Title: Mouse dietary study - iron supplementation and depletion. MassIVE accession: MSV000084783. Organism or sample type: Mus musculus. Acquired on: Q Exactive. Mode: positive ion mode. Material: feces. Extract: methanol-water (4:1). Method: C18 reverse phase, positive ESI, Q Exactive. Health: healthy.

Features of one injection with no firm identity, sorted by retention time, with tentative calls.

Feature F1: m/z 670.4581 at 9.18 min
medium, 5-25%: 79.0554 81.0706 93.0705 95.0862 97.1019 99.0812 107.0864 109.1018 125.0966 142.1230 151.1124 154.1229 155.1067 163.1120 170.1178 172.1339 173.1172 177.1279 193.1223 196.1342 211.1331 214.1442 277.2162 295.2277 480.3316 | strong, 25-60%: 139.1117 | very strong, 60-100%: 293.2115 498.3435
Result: By mass alone: 151.1124 C10H15O+, 109.1018 C8H13+, 81.0706 C6H9+.

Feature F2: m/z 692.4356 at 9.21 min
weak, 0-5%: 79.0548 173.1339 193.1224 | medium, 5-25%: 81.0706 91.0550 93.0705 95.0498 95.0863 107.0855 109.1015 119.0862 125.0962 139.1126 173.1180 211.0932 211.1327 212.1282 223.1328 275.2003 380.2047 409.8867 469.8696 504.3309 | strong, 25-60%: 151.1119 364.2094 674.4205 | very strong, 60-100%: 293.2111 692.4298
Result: By mass alone: 109.1015 C8H13+, 95.0863 C7H11+, 93.0705 C7H9+.

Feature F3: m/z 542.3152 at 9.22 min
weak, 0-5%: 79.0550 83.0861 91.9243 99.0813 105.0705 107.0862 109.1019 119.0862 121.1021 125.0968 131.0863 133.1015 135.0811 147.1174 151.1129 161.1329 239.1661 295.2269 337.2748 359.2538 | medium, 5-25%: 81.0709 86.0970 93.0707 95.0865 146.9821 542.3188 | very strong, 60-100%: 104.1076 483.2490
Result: By mass alone: 104.1076 C5H14NO+, 86.0970 C5H12N+, 81.0709 C6H9+. Often a marker: 104.1076 (choline); isomers are possible.

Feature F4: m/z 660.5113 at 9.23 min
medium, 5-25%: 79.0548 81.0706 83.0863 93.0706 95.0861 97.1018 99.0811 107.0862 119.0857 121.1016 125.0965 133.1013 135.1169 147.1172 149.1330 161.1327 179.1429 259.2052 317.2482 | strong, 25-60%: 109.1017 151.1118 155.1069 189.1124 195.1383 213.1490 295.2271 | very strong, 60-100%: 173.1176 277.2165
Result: By mass alone: 149.1330 C11H17+, 109.1017 C8H13+, 81.0706 C6H9+. Ranked ion formulas (unconfirmed): C40H71NO4P+ 0.18.

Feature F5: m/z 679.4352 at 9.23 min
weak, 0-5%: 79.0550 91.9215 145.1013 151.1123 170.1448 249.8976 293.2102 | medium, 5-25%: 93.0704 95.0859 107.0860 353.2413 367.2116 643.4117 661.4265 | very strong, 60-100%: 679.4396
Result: Precursor loses H2O to 661.4265. By mass alone: 107.0860 C8H11+, 95.0859 C7H11+, 93.0704 C7H9+. Ranked ion formulas (unconfirmed): C40H59N2O7+ 0.25.

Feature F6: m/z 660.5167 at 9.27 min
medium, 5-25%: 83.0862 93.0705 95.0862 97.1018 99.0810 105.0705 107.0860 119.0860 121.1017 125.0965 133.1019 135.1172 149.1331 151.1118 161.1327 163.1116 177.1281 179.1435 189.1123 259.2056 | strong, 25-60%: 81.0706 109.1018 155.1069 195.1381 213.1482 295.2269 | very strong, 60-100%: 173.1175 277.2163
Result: By mass alone: 109.1018 C8H13+, 95.0862 C7H11+, 81.0706 C6H9+.

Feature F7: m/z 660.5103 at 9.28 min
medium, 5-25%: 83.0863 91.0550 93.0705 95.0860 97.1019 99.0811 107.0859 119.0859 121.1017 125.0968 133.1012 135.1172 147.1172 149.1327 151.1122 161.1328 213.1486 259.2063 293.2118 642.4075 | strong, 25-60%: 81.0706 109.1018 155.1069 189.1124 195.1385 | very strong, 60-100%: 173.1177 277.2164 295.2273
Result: By mass alone: 125.0968 C8H13O+, 109.1018 C8H13+, 81.0706 C6H9+. Ranked ion formulas (unconfirmed): C42H66N3O3+ 0.09.

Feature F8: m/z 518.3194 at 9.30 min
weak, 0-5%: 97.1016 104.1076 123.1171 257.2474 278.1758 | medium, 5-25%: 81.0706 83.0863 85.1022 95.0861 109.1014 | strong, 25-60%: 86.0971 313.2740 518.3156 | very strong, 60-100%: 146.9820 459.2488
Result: Precursor loses C3H9N to 459.2488. A weak lead: LPC 16:0, C24H50NO7P, [M+Na]+. Estimated probability 0.62.

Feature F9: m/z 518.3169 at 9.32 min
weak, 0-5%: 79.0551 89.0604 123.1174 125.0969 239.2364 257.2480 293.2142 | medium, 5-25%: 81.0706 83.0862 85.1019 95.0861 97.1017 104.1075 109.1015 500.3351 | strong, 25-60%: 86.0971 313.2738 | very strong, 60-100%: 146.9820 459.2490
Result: By mass alone: 95.0861 C7H11+, 86.0971 C5H12N+, 81.0706 C6H9+. Often a marker: 86.0971 (leucine or isoleucine immonium); isomers are possible.

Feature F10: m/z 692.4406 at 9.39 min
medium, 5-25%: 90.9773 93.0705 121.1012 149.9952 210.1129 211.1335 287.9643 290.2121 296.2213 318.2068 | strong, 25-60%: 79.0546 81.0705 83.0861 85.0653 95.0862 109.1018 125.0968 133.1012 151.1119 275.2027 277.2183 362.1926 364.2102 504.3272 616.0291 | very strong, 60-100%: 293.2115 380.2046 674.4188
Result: By mass alone: 109.1018 C8H13+, 95.0862 C7H11+, 81.0705 C6H9+.

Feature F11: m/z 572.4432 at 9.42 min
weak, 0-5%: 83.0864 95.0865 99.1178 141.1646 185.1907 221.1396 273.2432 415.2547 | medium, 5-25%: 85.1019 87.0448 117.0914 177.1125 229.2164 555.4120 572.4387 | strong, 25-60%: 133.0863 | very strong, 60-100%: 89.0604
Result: By mass alone: 117.0914 C6H13O2+, 89.0604 C4H9O2+, 85.1019 C6H13+. Often a marker: 89.0604 (polyethylene glycol unit); isomers are possible.

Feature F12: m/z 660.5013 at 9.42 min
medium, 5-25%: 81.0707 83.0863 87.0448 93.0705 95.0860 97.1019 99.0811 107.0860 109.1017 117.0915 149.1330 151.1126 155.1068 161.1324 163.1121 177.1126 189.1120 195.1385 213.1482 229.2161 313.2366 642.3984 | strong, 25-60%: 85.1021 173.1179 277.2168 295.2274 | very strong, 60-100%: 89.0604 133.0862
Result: By mass alone: 173.1179 C9H17O3+, 89.0604 C4H9O2+, 85.1021 C6H13+. Often a marker: 89.0604 (polyethylene glycol unit); isomers are possible.

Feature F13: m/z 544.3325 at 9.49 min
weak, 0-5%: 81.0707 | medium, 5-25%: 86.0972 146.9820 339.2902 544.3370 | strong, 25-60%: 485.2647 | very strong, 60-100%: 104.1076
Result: By mass alone: 104.1076 C5H14NO+, 86.0972 C5H12N+. Often a marker: 104.1076 (choline), 86.0972 (leucine or isoleucine immonium); isomers are possible.

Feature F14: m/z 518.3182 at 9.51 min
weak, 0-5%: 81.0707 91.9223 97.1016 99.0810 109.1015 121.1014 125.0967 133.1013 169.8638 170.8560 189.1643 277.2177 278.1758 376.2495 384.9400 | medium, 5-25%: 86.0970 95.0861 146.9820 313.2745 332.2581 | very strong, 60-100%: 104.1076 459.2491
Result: Tentative composition C22H48NO12+. The call may need more than this one scan. Estimated probability 0.58.

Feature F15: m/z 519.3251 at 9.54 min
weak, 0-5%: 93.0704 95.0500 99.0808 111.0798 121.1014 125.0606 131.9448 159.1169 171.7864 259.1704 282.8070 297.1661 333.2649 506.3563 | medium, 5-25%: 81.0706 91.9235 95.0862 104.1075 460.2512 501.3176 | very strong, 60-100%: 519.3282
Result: Precursor loses H2O to 501.3176, C3H9N to 460.2512. A weak lead: LPC 16:0, C24H50NO7P, [M+Na]+. What was isolated is the M+1 isotope of that ion. Estimated probability 0.65.

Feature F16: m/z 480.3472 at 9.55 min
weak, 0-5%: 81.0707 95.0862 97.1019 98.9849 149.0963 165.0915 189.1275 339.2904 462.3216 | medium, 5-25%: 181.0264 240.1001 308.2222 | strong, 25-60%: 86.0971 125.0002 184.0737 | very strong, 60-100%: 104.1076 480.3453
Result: Tentative composition C24H51NO6P+. A better scan would help confirm this. Estimated probability 0.69.

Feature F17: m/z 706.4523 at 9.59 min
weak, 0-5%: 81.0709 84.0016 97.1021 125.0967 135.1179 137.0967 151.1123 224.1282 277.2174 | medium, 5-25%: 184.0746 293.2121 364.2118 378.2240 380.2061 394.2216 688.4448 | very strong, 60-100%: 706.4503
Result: Precursor loses H2O to 688.4448. Ranked ion formulas (unconfirmed): C39H64NO10+ 0.81. If right, neutral C39H63NO10, [M+H]+. Assuming C39H64NO10+: fragment formulas: 688.4448 C39H62NO9+, 378.2240 C28H28N+.

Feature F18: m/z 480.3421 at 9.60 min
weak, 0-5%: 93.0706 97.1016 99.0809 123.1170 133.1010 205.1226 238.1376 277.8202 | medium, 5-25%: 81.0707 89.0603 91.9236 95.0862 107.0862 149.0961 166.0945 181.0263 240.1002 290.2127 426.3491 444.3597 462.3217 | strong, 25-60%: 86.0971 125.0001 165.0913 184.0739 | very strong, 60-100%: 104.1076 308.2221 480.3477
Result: By mass alone: 104.1076 C5H14NO+, 86.0971 C5H12N+, 81.0707 C6H9+. Often a marker: 104.1076 (choline); isomers are possible.

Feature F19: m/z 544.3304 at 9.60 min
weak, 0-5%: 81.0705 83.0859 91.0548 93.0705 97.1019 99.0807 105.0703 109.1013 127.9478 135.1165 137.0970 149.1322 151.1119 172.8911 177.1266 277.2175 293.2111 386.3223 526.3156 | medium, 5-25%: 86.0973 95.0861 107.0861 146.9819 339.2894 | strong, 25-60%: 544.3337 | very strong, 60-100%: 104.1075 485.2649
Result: By mass alone: 104.1075 C5H14NO+, 95.0861 C7H11+, 86.0973 C5H12N+. Often a marker: 104.1075 (choline); isomers are possible.
